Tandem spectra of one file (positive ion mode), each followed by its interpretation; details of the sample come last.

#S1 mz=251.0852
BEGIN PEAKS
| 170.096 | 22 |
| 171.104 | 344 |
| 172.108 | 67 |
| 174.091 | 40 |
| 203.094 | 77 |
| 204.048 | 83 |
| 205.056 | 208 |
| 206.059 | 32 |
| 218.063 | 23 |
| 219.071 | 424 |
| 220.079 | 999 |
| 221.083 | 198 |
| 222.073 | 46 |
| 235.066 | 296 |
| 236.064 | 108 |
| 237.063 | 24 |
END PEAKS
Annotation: Best ion formula, uncertain: C12H15N2O2S+. RT 20.5 min.

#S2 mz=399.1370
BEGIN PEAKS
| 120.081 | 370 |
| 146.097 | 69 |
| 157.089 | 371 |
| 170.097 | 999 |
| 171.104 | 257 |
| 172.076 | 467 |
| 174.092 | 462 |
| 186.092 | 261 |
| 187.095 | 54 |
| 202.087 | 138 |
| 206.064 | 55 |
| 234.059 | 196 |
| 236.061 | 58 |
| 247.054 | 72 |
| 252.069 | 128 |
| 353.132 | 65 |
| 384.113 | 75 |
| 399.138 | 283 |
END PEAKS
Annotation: Tentatively CN(C)c1cccc2c(S(=O)(=O)NC(Cc3ccccc3)C(=O)O)cccc12 (C21H22N2O4S, [M+H]+). Confidence 0.56. RT 20.5 min.
Chance of each structure for C21H22N2O4S [M+H]+: CN(C)c1cccc2c(S(=O)(=O)NC(Cc3ccccc3)C(=O)O)cccc12, p=0.56; other, p=0.44
Peak formulas, by exact mass: 120.081 = C8H10N+; 146.097 = C10H12N+; 157.089 = C11H11N+•; 172.076 = C11H10NO+; 186.092 = C12H12NO+; 202.087 = C12H12NO2+ (C9H11NO2S lost); 206.064 = C11H12NOS+ (C10H11NO3 lost); 234.059 = C12H12NO2S+ (C9H11NO2 lost); 247.054 = C12H11N2O2S+ (C9H12O2 lost); 353.132 = C20H21N2O2S+ (CH2O2 lost); 399.138 = C21H23N2O4S+ precursor

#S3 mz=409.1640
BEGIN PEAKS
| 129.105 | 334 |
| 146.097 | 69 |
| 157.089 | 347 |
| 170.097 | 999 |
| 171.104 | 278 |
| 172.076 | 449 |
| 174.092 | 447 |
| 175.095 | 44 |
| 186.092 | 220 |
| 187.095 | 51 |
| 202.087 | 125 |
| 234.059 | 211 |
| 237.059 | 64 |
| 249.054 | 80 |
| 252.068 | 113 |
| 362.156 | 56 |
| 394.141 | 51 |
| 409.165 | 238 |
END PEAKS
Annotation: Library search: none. Formula: undetermined. Small ions: 146.097 C10H12N+. RT 20.5 min.

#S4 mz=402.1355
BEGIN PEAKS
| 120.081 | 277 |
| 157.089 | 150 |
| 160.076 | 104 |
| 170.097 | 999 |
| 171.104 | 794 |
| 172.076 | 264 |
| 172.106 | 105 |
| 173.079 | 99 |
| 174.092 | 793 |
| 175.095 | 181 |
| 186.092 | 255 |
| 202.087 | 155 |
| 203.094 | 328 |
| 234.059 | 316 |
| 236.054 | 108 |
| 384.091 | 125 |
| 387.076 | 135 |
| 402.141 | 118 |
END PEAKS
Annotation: Best ion formula, uncertain: C19H25NNaO5S+. This ion alone may not settle the call. Confidence 0.54. RT 20.5 min.
Peak formulas, by exact mass: 120.081 = C8H10N+; 157.089 = C11H11N+•; 160.076 = C10H10NO+; 172.076 = C11H10NO+; 186.092 = C12H12NO+; 202.087 = C12H12NO2+; 203.094 = C12H13NO2+•; 234.059 = C12H12NO2S+ (C7H13NaO3 lost); 236.054 = C9H11NNaO5+ (C10H14S lost); 402.141 = C19H25NNaO5S+ precursor

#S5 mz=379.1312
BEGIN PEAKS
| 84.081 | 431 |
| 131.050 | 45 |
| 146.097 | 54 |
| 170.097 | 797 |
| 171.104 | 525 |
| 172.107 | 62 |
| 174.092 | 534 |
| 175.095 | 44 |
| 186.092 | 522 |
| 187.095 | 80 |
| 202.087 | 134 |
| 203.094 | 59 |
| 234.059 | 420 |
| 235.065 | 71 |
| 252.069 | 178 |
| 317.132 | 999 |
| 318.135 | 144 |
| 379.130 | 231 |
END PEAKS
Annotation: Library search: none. Formula: undetermined. Small ions: 146.097 C10H12N+, 84.081 C5H10N+. RT 20.5 min.

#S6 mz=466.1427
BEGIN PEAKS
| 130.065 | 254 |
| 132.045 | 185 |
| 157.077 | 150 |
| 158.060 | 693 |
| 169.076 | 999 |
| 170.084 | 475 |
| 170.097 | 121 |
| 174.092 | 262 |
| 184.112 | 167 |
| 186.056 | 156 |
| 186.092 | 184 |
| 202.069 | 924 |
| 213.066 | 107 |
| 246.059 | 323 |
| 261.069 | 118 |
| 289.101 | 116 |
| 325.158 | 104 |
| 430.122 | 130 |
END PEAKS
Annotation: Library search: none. Formula: undetermined. Mass differences fit 2 H2O to 430.122. Small ions: 157.077 C10H9N2+, 130.065 C9H8N+. RT 20.5 min.

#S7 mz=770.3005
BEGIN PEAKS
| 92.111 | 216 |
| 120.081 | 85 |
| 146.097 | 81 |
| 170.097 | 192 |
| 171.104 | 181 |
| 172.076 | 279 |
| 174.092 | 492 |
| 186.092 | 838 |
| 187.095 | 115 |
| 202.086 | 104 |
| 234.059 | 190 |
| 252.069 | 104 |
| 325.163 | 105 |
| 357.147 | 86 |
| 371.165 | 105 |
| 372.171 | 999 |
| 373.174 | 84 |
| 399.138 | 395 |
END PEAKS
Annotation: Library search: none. Formula: undetermined. Small ions: 146.097 C10H12N+, 120.081 C8H10N+. RT 20.5 min.

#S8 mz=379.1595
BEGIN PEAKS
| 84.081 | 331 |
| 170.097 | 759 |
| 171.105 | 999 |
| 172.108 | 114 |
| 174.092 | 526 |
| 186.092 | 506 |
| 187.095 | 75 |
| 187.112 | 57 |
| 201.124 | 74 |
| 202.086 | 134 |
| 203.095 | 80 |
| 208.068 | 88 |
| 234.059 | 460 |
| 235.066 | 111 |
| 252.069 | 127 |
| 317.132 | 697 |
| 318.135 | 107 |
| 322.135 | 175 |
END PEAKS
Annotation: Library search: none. Formula: undetermined. Small ions: 84.081 C5H10N+. RT 20.5 min.

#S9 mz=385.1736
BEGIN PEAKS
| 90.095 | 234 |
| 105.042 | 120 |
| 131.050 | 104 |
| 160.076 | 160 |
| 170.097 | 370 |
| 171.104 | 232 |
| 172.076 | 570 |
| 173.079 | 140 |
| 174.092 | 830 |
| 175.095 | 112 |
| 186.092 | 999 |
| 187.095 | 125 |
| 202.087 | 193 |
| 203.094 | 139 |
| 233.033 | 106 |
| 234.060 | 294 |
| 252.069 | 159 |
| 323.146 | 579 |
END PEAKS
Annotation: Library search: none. Formula: undetermined. RT 20.5 min.

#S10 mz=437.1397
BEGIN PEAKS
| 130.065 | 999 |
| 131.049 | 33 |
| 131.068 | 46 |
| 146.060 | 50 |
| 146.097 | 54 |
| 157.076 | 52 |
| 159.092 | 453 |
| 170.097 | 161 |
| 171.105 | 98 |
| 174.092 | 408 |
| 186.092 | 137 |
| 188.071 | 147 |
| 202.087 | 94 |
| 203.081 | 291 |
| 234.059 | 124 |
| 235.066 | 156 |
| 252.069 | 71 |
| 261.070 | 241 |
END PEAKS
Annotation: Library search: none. Ranked ion formulas (unconfirmed): C21H21N6O3S+ (100% of fragment height). Small ions: 159.092 C10H11N2+, 157.076 C10H9N2+, 146.097 C10H12N+, 130.065 C9H8N+. RT 20.5 min.

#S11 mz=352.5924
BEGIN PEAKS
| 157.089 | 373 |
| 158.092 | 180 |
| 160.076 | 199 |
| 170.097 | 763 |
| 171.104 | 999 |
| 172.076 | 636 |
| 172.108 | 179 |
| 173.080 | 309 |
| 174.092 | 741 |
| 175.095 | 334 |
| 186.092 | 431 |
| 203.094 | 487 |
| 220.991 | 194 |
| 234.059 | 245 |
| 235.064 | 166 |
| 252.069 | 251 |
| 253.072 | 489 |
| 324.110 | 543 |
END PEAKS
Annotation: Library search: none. Formula: undetermined. RT 20.5 min.

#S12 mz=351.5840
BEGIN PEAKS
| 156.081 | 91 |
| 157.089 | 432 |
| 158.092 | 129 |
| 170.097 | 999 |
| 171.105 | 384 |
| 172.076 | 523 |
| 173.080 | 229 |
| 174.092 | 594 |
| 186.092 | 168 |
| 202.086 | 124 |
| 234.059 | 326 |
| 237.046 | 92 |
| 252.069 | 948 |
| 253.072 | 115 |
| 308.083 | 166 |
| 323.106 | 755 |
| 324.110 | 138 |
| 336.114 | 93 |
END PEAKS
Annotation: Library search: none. Formula: undetermined. RT 20.5 min.

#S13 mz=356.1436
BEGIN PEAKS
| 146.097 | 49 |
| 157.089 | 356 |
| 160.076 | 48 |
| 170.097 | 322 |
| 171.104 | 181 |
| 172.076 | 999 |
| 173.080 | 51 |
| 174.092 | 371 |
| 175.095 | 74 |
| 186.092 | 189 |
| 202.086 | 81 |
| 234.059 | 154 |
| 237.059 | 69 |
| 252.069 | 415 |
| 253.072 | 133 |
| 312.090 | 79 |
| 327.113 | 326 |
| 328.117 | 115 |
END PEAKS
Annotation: Reads as calcium adduct ion (CaC15H28N2O3S+). Confidence 0.51. RT 20.5 min.

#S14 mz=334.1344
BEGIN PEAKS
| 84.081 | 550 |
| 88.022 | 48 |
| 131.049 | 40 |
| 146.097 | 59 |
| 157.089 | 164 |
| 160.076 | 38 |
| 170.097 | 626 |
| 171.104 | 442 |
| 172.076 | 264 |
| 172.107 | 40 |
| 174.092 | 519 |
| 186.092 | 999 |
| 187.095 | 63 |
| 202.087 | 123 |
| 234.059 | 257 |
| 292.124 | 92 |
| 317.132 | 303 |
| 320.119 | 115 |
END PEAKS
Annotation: Reads as calcium adduct ion (CaC11H26N4O3S+). Confidence 0.66. RT 20.5 min.

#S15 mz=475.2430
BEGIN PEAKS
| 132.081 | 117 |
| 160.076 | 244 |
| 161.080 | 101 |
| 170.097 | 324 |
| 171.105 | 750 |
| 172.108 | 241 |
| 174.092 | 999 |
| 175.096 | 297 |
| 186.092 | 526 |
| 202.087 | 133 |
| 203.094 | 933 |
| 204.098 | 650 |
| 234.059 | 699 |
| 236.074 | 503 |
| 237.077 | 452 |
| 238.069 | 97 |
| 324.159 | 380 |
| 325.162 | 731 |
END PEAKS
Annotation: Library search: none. Formula: undetermined. Small ions: 132.081 C9H10N+. RT 20.4 min.

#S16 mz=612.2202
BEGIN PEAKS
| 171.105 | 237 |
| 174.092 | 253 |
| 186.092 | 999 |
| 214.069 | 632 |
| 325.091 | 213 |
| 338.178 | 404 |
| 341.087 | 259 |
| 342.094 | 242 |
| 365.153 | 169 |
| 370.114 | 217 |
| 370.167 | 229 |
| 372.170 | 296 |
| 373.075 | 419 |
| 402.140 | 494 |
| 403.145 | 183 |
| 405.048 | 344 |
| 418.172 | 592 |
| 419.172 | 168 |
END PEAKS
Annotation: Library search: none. Formula: undetermined. RT 20.5 min.

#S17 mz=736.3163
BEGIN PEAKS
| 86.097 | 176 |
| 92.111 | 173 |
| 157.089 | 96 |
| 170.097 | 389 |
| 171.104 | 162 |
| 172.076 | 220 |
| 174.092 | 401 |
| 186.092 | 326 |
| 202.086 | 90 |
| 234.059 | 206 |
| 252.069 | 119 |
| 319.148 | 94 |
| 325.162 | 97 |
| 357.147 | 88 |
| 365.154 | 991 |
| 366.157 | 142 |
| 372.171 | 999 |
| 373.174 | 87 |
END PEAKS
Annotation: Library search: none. Formula: undetermined. Small ions: 86.097 C5H12N+. RT 20.5 min.

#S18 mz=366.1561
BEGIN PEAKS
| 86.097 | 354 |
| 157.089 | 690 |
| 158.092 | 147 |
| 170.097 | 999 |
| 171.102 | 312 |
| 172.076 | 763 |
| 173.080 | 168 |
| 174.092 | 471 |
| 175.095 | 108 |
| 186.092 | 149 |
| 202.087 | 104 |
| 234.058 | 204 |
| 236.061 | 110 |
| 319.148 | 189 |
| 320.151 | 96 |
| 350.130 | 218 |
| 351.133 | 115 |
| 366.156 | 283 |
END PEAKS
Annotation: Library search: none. Ranked ion formulas (unconfirmed): C18H24NO7+ (65% of fragment height). Assuming C18H24NO7+: assigned ions: 320.151 C17H22NO5+, 202.087 C12H12NO2+, 186.092 C12H12NO+, 172.076 C11H10NO+, 86.097 C5H12N+. RT 20.5 min.

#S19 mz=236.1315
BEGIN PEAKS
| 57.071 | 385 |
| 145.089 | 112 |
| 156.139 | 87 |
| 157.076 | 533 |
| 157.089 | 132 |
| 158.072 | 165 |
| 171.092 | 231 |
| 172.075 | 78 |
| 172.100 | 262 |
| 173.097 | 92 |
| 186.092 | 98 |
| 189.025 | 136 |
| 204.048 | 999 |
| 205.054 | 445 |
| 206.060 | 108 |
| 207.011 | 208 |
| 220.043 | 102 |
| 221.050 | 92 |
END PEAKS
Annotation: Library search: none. Formula: undetermined. Small ions: 57.071 C4H9+. RT 20.5 min.

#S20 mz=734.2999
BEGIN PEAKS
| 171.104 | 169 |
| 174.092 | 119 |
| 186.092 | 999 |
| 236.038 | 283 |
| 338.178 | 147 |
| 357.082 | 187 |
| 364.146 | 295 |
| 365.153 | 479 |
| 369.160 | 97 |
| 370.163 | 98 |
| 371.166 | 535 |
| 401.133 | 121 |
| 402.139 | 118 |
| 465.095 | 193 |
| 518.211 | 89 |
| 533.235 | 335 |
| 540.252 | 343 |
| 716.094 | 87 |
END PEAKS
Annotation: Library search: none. Formula: undetermined. RT 20.5 min.

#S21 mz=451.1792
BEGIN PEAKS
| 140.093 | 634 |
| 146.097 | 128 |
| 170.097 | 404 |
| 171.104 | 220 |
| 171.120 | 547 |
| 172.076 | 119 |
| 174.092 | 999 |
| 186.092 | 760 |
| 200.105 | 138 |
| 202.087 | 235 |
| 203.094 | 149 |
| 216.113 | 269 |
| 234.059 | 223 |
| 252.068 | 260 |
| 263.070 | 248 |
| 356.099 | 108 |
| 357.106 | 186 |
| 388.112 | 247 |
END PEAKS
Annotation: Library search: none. Formula: undetermined. Small ions: 146.097 C10H12N+. RT 20.5 min.

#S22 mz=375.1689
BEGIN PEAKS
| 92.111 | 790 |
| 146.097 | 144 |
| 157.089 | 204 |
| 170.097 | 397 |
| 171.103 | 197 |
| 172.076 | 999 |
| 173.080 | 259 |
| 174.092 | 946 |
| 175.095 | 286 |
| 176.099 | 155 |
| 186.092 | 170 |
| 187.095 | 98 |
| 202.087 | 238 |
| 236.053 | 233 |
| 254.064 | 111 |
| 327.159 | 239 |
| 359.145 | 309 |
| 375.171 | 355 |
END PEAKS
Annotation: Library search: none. Formula: undetermined. Small ions: 146.097 C10H12N+. RT 20.5 min.

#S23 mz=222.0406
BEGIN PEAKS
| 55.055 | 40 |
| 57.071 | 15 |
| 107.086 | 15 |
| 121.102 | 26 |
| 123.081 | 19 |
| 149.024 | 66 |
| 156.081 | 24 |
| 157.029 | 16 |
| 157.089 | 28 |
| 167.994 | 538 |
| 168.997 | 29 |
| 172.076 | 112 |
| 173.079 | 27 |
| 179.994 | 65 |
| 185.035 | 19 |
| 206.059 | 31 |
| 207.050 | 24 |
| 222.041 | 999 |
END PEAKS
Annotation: Best ion formula, uncertain: C11H12NS2+. Confidence 0.54. RT 20.5 min.
Peak formulas, by exact mass: 55.055 = C4H7+ (C7H5NS2 lost); 156.081 = C11H10N+ (H2S2 lost); 167.994 = C7H6NS2+ (C4H6 lost); 179.994 = C8H6NS2+ (C3H6 lost); 222.041 = C11H12NS2+ precursor

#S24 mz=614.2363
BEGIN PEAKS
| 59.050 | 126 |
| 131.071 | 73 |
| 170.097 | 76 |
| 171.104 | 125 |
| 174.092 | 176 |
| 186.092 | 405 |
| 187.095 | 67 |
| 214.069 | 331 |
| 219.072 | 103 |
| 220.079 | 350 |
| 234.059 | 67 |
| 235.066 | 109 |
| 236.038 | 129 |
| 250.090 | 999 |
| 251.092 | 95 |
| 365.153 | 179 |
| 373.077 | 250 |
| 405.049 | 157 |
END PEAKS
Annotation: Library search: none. Formula: undetermined. Small ions: 131.071 C6H11O3+, 59.050 C3H7O+. RT 20.5 min.

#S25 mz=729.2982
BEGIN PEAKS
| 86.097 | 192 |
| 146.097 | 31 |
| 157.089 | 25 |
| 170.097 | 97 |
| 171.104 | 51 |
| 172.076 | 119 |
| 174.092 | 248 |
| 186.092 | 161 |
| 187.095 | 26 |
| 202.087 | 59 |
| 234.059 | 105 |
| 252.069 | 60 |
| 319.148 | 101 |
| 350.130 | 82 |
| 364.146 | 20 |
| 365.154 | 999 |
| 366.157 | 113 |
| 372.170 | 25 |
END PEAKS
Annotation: Possibly a dimer of the ion at 365.154. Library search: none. Formula: undetermined. Small ions: 86.097 C5H12N+. RT 20.5 min.

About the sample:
Source given for the study: environmental samples
Material: fracking fluid
Method: amino acid targeted analysis
Dataset: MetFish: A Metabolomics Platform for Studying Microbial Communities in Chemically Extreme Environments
